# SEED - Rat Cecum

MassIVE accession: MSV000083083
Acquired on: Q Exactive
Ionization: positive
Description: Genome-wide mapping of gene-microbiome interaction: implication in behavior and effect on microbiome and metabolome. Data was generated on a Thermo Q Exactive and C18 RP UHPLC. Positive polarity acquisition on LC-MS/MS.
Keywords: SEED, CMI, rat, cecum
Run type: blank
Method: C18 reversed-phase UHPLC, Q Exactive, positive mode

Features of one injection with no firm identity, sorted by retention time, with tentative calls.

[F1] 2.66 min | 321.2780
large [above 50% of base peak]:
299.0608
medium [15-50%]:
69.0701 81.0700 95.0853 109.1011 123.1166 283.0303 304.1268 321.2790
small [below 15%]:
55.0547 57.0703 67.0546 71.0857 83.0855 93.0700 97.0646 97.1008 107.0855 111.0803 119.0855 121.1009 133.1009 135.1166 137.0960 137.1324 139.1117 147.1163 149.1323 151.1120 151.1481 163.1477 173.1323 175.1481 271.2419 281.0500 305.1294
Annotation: By mass alone: 163.1477 C12H19+, 149.1323 C11H17+, 147.1163 C11H15+, 139.1117 C9H15O+, 137.1324 C10H17+, 137.0960 C9H13O+, 135.1166 C10H15+, 123.1166 C9H15+, 121.1009 C9H13+, 109.1011 C8H13+, 107.0855 C8H11+, 97.1008 C7H13+, 95.0853 C7H11+, 93.0700 C7H9+, 83.0855 C6H11+, 81.0700 C6H9+, 71.0857 C5H11+, 69.0701 C5H9+, 67.0546 C5H7+, 57.0703 C4H9+, 55.0547 C4H7+. No formula scored well. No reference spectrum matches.

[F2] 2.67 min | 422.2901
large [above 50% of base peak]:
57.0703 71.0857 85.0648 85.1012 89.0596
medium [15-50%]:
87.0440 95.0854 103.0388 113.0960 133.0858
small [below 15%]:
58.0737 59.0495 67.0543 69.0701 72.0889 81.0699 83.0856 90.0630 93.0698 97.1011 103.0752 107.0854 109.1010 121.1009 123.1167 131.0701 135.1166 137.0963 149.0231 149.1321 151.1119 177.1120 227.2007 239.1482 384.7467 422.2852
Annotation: Best ion formula, uncertain: C24H40NO5+. Estimated probability 0.81.
Annotated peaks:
  422.2852: C24H40NO5+ (precursor)
  227.2007: C14H27O2+
  149.0231: C8H5O3+
  135.1166: C10H15+
  131.0701: C6H11O3+
  123.1167: C9H15+
  121.1009: C9H13+
  113.0960: C7H13O+
  109.1010: C8H13+
  107.0854: C8H11+
  103.0752: C5H11O2+
  103.0388: C4H7O3+
  97.1011: C7H13+
  95.0854: C7H11+
  87.0440: C4H7O2+
  85.1012: C6H13+
  85.0648: C5H9O+
  83.0856: C6H11+
  81.0699: C6H9+
  71.0857: C5H11+
  69.0701: C5H9+
  59.0495: C3H7O+
  57.0703: C4H9+

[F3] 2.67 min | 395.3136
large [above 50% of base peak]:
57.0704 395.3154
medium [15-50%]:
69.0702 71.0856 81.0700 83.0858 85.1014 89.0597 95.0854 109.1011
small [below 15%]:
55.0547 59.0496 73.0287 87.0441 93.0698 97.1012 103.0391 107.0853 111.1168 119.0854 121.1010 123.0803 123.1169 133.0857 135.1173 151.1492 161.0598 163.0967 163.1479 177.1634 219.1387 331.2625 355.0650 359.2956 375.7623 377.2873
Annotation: By mass alone: 163.1479 C12H19+, 135.1173 C10H15+, 133.0857 C6H13O3+, 123.1169 C9H15+, 123.0803 C8H11O+, 121.1010 C9H13+, 119.0854 C9H11+, 111.1168 C8H15+, 109.1011 C8H13+, 107.0853 C8H11+, 103.0391 C4H7O3+, 97.1012 C7H13+, 95.0854 C7H11+, 93.0698 C7H9+, 89.0597 C4H9O2+, 87.0441 C4H7O2+, 85.1014 C6H13+, 83.0858 C6H11+, 81.0700 C6H9+, 73.0287 C3H5O2+, 71.0856 C5H11+, 69.0702 C5H9+, 59.0496 C3H7O+, 57.0704 C4H9+, 55.0547 C4H7+. Often a marker: 89.0597 (polyethylene glycol unit); isomers are possible. No formula scored well. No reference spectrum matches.

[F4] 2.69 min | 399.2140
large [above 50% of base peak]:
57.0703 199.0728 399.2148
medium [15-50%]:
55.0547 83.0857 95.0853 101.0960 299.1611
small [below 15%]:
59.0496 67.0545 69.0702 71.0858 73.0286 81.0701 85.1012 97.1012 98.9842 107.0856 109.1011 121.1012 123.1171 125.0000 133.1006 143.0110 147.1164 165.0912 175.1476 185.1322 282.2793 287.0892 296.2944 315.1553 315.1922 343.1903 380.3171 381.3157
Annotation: By mass alone: 165.0912 C10H13O2+, 123.1171 C9H15+, 109.1011 C8H13+, 101.0960 C6H13O+, 97.1012 C7H13+, 95.0853 C7H11+, 85.1012 C6H13+, 83.0857 C6H11+, 81.0701 C6H9+, 73.0286 C3H5O2+, 71.0858 C5H11+, 69.0702 C5H9+, 67.0545 C5H7+, 59.0496 C3H7O+, 57.0703 C4H9+, 55.0547 C4H7+. Formula candidates: C17H36O8P+ (score 0.24, explains 90%). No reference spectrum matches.

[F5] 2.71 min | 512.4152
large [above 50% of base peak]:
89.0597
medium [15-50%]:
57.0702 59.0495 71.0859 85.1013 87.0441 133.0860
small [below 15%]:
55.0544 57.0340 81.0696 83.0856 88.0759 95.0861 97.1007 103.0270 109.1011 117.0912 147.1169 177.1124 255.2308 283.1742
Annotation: [M+NH4]+ of C26H54O8; a weak lead is Dodecylheptaglycol, CCCCCCCCCCCCOCCOCCOCCOCCOCCOCCOCCO or something close to it. Class: Organooxygen compounds. Estimated probability 0.51.
Chance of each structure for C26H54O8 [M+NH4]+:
  Dodecylheptaglycol, CCCCCCCCCCCCOCCOCCOCCOCCOCCOCCOCCO, p=0.51
  something else, p=0.49
Annotated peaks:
  283.1742: C12H27O7+
  255.2308: C16H31O2+
  177.1124: C8H17O4+
  147.1169: C11H15+
  133.0860: C6H13O3+
  117.0912: C6H13O2+
  109.1011: C8H13+
  97.1007: C7H13+
  89.0597: C4H9O2+
  87.0441: C4H7O2+
  85.1013: C6H13+
  83.0856: C6H11+
  81.0696: C6H9+
  71.0859: C5H11+
  59.0495: C3H7O+
  57.0702: C4H9+
  57.0340: C3H5O+
  55.0544: C4H7+

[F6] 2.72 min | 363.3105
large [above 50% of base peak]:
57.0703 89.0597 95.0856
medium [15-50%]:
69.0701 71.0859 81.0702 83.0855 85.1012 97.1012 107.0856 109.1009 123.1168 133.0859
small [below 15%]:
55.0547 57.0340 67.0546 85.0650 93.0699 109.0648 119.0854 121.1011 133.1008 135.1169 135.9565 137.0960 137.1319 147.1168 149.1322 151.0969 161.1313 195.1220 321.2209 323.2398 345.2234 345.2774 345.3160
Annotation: [M+H]+ of C20H42O5; a weak lead is 3,6,9,12-Tetraoxatetracosan-1-ol, CCCCCCCCCCCCOCCOCCOCCOCCO or something close to it. Class: Organooxygen compounds. Estimated probability 0.52.
Chance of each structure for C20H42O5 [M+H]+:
  3,6,9,12-Tetraoxatetracosan-1-ol, CCCCCCCCCCCCOCCOCCOCCOCCO, p=0.26
  something else, p=0.74
Annotated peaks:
  195.1220: C8H19O5+
  151.0969: C6H15O4+
  149.1322: C11H17+
  147.1168: C11H15+
  137.1319: C10H17+
  137.0960: C9H13O+
  135.1169: C10H15+
  133.1008: C10H13+
  123.1168: C9H15+
  121.1011: C9H13+
  119.0854: C9H11+
  109.1009: C8H13+
  109.0648: C7H9O+
  107.0856: C8H11+
  97.1012: C7H13+
  95.0856: C7H11+
  93.0699: C7H9+
  85.1012: C6H13+
  85.0650: C5H9O+
  83.0855: C6H11+
  81.0702: C6H9+
  71.0859: C5H11+
  69.0701: C5H9+
  67.0546: C5H7+
  57.0703: C4H9+
  57.0340: C3H5O+
  55.0547: C4H7+

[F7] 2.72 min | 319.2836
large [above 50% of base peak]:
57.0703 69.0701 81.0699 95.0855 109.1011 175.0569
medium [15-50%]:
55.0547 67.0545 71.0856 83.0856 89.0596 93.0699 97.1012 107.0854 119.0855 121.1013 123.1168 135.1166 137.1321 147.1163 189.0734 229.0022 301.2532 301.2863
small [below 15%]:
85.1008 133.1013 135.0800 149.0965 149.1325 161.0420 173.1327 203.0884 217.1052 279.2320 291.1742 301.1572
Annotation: C18H39O4+; most likely C18H38O4 as [M+H]+. No structure assigned. Estimated probability 0.80.
Annotated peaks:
  149.1325: C11H17+
  147.1163: C11H15+
  137.1321: C10H17+
  135.1166: C10H15+
  133.1013: C10H13+
  123.1168: C9H15+
  121.1013: C9H13+
  119.0855: C9H11+
  109.1011: C8H13+
  107.0854: C8H11+
  97.1012: C7H13+
  95.0855: C7H11+
  93.0699: C7H9+
  85.1008: C6H13+
  83.0856: C6H11+
  81.0699: C6H9+
  71.0856: C5H11+
  69.0701: C5H9+
  67.0545: C5H7+
  57.0703: C4H9+
  55.0547: C4H7+

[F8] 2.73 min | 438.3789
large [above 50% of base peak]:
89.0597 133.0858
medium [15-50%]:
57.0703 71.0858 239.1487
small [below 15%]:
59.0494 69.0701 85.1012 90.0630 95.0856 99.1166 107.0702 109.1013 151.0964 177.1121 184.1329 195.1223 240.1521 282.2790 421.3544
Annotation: C23H52NO6+; most likely C23H48O6 as [M+NH4]+. No structure assigned. Class: Organooxygen compounds. Estimated probability 0.88.
Chance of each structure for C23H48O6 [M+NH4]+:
  2-[2-[2-[2-(2-tridecoxyethoxy)ethoxy]ethoxy]ethoxy]ethanol, CCCCCCCCCCCCCOCCOCCOCCOCCOCCO, p=0.13
  CCCCCCCCCCCC(C)OCCOCCOCCOCCOCCO (in silico), p=0.08
  CCCCCCCC(CCCCC)OCCOCCOCCOCCOCCO, p=0.03
  something else, p=0.76
Annotated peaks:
  239.1487: C10H23O6+
  151.0964: C6H15O4+
  85.1012: C6H13+
  71.0858: C5H11+
  57.0703: C4H9+

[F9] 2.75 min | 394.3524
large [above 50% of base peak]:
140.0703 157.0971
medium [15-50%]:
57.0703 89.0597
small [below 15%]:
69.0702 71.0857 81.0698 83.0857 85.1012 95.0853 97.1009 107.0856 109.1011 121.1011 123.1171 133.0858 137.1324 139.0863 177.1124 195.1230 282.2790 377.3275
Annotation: Ion formula C21H48NO5+; adduct and structure open. Another ion of the same compound would help confirm this.

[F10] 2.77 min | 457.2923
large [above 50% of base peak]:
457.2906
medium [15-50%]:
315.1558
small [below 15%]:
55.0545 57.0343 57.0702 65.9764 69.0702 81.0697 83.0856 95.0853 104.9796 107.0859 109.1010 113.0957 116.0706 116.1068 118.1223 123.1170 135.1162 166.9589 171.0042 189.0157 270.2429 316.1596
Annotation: C26H42NaO5+; most likely C26H42O5 as [M+Na]+. No structure assigned. Estimated probability 0.81.
Annotated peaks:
  457.2906: C26H42NaO5+ (precursor)
  315.1558: C17H24NaO4+
  189.0157: C8H6NaO4+
  135.1162: C10H15+
  123.1170: C9H15+
  113.0957: C7H13O+
  109.1010: C8H13+
  107.0859: C8H11+
  95.0853: C7H11+
  83.0856: C6H11+
  81.0697: C6H9+
  69.0702: C5H9+
  57.0702: C4H9+
  57.0343: C3H5O+
  55.0545: C4H7+

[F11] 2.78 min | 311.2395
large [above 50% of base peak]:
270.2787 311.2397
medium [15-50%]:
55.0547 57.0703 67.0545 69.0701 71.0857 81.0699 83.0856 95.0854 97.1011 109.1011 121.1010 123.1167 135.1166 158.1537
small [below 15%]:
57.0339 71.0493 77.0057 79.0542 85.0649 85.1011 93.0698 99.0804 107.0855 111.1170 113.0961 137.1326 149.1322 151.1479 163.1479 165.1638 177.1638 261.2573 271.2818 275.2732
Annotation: By mass alone: 163.1479 C12H19+, 151.1479 C11H19+, 149.1322 C11H17+, 137.1326 C10H17+, 135.1166 C10H15+, 123.1167 C9H15+, 121.1010 C9H13+, 113.0961 C7H13O+, 111.1170 C8H15+, 109.1011 C8H13+, 107.0855 C8H11+, 99.0804 C6H11O+, 97.1011 C7H13+, 95.0854 C7H11+, 93.0698 C7H9+, 85.1011 C6H13+, 85.0649 C5H9O+, 83.0856 C6H11+, 81.0699 C6H9+, 71.0857 C5H11+, 71.0493 C4H7O+, 69.0701 C5H9+, 67.0545 C5H7+, 57.0703 C4H9+, 57.0339 C3H5O+, 55.0547 C4H7+. No formula scored well. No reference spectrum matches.

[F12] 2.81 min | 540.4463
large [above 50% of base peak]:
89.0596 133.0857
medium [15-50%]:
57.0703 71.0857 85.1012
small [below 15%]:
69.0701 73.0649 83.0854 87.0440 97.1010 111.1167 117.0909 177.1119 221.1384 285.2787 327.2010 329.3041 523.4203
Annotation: [M+NH4]+ of C28H58O8; a weak lead is CCCCCCCCCCCCCCOCCOCCOCCOCCOCCOCCOCCO or something close to it. Class: Organooxygen compounds. Estimated probability 0.61.
Chance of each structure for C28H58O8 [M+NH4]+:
  CCCCCCCCCCCCCCOCCOCCOCCOCCOCCOCCOCCO, p=0.61
  something else, p=0.39
Annotated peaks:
  523.4203: C28H59O8+ (NH3 lost)
  327.2010: C14H31O8+
  285.2787: C18H37O2+
  117.0909: C6H13O2+
  97.1010: C7H13+
  85.1012: C6H13+
  73.0649: C4H9O+
  71.0857: C5H11+
  57.0703: C4H9+

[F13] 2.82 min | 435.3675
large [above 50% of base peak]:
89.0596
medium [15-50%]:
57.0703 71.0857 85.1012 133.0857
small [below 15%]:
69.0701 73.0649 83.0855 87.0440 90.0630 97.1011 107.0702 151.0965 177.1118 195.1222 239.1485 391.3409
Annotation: [M+H]+ of C24H50O6; a weak lead is CCCCCCCCCCCCCCOCCOCCOCCOCCOCCO or something close to it. Class: Organooxygen compounds. Estimated probability 0.54.
Chance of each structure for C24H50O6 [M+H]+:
  CCCCCCCCCCCCCCOCCOCCOCCOCCOCCO, p=0.54
  something else, p=0.46
Annotated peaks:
  239.1485: C10H23O6+
  85.1012: C6H13+
  71.0857: C5H11+
  57.0703: C4H9+

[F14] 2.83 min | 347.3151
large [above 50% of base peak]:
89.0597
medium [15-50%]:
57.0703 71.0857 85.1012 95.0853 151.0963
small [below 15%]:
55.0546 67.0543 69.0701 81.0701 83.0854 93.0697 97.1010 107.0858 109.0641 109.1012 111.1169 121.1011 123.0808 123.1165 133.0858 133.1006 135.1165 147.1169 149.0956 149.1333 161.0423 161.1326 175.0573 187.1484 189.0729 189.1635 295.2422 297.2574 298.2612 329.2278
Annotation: [M+H]+ of C20H42O4; a weak lead is 2-[2-(2-tetradecoxyethoxy)ethoxy]ethanol, CCCCCCCCCCCCCCOCCOCCOCCO or something close to it. Class: Organooxygen compounds. Estimated probability 0.51.
Chance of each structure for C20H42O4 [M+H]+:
  2-[2-(2-tetradecoxyethoxy)ethoxy]ethanol, CCCCCCCCCCCCCCOCCOCCOCCO, p=0.51
  something else, p=0.49
Annotated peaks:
  189.1635: C14H21+
  151.0963: C6H15O4+
  133.1006: C10H13+
  123.1165: C9H15+
  109.1012: C8H13+
  97.1010: C7H13+
  95.0853: C7H11+
  85.1012: C6H13+
  83.0854: C6H11+
  81.0701: C6H9+
  71.0857: C5H11+
  69.0701: C5H9+
  57.0703: C4H9+

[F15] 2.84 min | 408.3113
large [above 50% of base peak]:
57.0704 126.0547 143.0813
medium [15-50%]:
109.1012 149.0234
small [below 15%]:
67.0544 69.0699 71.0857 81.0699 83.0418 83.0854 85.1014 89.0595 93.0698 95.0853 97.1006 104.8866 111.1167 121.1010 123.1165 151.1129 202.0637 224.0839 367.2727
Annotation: By mass alone: 143.0813 C6H11N2O2+, 126.0547 C6H8NO2+, 123.1165 C9H15+, 121.1010 C9H13+, 111.1167 C8H15+, 109.1012 C8H13+, 95.0853 C7H11+, 93.0698 C7H9+, 89.0595 C4H9O2+, 85.1014 C6H13+, 83.0854 C6H11+, 81.0699 C6H9+, 71.0857 C5H11+, 69.0699 C5H9+, 67.0544 C5H7+, 57.0704 C4H9+. No formula scored well. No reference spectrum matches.

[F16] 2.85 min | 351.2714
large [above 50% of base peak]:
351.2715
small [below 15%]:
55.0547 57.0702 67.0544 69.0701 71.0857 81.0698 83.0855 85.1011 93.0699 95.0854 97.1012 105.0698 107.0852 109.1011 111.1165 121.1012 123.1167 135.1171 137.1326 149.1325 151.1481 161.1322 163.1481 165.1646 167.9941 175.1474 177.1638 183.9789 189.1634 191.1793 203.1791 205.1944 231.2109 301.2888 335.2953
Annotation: By mass alone: 163.1481 C12H19+, 161.1322 C12H17+, 151.1481 C11H19+, 149.1325 C11H17+, 137.1326 C10H17+, 135.1171 C10H15+, 123.1167 C9H15+, 121.1012 C9H13+, 111.1165 C8H15+, 109.1011 C8H13+, 107.0852 C8H11+, 105.0698 C8H9+, 97.1012 C7H13+, 95.0854 C7H11+, 93.0699 C7H9+, 85.1011 C6H13+, 83.0855 C6H11+, 81.0698 C6H9+, 71.0857 C5H11+, 69.0701 C5H9+, 67.0544 C5H7+, 57.0702 C4H9+, 55.0547 C4H7+. Formula candidates: C22H39OS+ (score 0.34, explains 100%). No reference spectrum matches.
